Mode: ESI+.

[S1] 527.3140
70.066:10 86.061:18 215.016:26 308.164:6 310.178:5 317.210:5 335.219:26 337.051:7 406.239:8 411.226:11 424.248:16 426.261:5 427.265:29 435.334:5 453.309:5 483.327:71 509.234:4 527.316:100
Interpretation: Fragments with one fitting formula: 86.061 C4H8NO+, 70.066 C4H8N+. No confident formula. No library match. Elutes at 6.5 min.

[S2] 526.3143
426.261:31[C24H37NNaO4+ (loss of C5H8O2)] 482.324:69[C28H45NNaO4+ (loss of CO2)] 526.314:100[C29H45NNaO6+ (precursor)]
Interpretation: Ion formula probably C29H45NNaO6+. Estimated probability 0.52. Elutes at 6.5 min.

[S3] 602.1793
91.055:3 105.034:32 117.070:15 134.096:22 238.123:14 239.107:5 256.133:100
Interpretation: Fragments with one fitting formula: 134.096 C9H12N+, 117.070 C9H9+. Formula candidates: C34H29NNaO8+ 0.10. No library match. Elutes at 6.5 min.

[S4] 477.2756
146.060:8[C9H8NO+] 188.071:42[C11H10NO2+] 272.201:5[C18H26NO+] 290.211:100[C18H28NO2+ (loss of C11H9NO2)] 477.274:65[C29H37N2O4+ (precursor)]
Interpretation: Ion C29H37N2O4+, likely [M+H]+ of C29H36N2O4; structure open. Estimated probability 0.78. Elutes at 6.5 min.

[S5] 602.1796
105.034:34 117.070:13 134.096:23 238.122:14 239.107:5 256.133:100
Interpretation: Fragments with one fitting formula: 134.096 C9H12N+, 117.070 C9H9+. No confident formula. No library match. Elutes at 6.5 min.

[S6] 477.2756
146.060:7[C9H8NO+] 188.071:32[C11H10NO2+] 272.201:8[C18H26NO+] 290.211:100[C18H28NO2+ (loss of C11H9NO2)] 477.274:65[C29H37N2O4+ (precursor)]
Interpretation: Ion C29H37N2O4+, likely [M+H]+ of C29H36N2O4; structure open. Estimated probability 0.78. Elutes at 6.5 min.

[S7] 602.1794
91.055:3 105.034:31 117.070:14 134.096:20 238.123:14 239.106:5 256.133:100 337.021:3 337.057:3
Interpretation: Fragments with one fitting formula: 134.096 C9H12N+, 117.070 C9H9+. No confident formula. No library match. Elutes at 6.5 min.

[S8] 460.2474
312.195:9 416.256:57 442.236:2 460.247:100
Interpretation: Formula candidates: C22H39NO7P+ 0.22. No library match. Elutes at 6.6 min.

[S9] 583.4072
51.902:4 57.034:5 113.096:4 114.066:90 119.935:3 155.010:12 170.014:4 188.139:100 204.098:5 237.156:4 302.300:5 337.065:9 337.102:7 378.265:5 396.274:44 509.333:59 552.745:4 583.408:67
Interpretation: Fragments with one fitting formula: 57.034 C3H5O+. Formula candidates: C30H55N4O7+ 0.10. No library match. Elutes at 6.6 min.

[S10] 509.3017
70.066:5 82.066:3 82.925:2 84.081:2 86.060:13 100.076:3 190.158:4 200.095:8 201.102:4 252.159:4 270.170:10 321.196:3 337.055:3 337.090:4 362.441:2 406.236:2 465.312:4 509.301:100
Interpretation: Mass differences fit CO2 to 465.312. Fragments with one fitting formula: 100.076 C5H10NO+, 86.060 C4H8NO+, 84.081 C5H10N+, 82.066 C5H8N+, 70.066 C4H8N+. Commonly read as 70.066 (proline immonium), though other structures fit. Formula candidates: C30H41N2O5+ 0.12. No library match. Elutes at 6.7 min.

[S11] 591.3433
146.060:6[C9H8NO+] 188.071:25[C11H10NO2+] 386.269:8[C24H36NO3+] 404.279:100[C24H38NO4+ (loss of C11H9NO2)] 591.343:84[C35H47N2O6+ (precursor)]
Interpretation: Ion C35H47N2O6+, likely [M+H]+ of C35H46N2O6; structure open. Estimated probability 0.76. Elutes at 6.7 min.

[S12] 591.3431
133.087:4 146.061:5[C9H8NO+] 147.044:13[C9H7O2+] 188.071:22[C11H10NO2+] 237.833:3 386.269:7[C24H36NO3+] 404.279:100[C24H38NO4+ (loss of C11H9NO2)] 591.342:72[C35H47N2O6+ (precursor)]
Interpretation: Ion C35H47N2O6+, likely [M+H]+ of C35H46N2O6; structure open. Estimated probability 0.74. Elutes at 6.7 min.

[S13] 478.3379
60.045:32[C2H6NO+] 85.029:4[C4H5O2+] 102.055:3 206.102:3 220.133:4 224.113:4[C8H18NO6+] 280.264:11[C18H34NO+ (loss of C6H14O7)] 298.274:17[C18H36NO2+ (loss of C6H12O6)] 316.284:100[C18H38NO3+ (loss of C6H10O5)] 358.294:5[C20H40NO4+ (loss of C4H8O4)] 442.315:3 460.326:5[C24H46NO7+ (loss of H2O)] 478.338:40[C24H48NO8+ (precursor)]
Interpretation: A weak lead: HexCer 18:0;O2, C24H47NO8, [M+H]+. Estimated probability 0.62. Elutes at 6.7 min.

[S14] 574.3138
57.071:5[C4H9+] 67.055:3 71.086:5[C5H11+] 81.070:6[C6H9+] 83.086:4 95.086:8[C7H11+] 109.101:4 121.101:3 426.261:15[C24H37NNaO4+ (loss of C9H8O2)] 530.324:100[C32H45NNaO4+ (loss of CO2)] 574.313:60[C33H45NNaO6+ (precursor)]
Interpretation: Ion formula probably C33H45NNaO6+. Estimated probability 0.67. Elutes at 6.7 min.

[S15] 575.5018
81.070:9[C6H9+] 83.086:4[C6H11+] 85.102:4[C6H13+] 93.070:3[C7H9+] 95.086:13[C7H11+] 97.102:3[C7H13+] 109.101:10[C8H13+] 121.101:4[C9H13+] 123.117:6[C9H15+] 137.132:3[C10H17+] 163.148:2[C12H19+] 239.236:3 263.235:2 337.056:2 337.090:3 427.264:3 531.328:38 575.502:100[C37H67O4+ (precursor)]
Interpretation: Composition C37H67O4+; not identified further. A better scan would help confirm this. Estimated probability 0.92. Elutes at 6.7 min.

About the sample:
Species: Indigofera suffruticosa
Mass spectrometer: Orbitrap Fusion
Setting: botanical garden, adult live plants
Title: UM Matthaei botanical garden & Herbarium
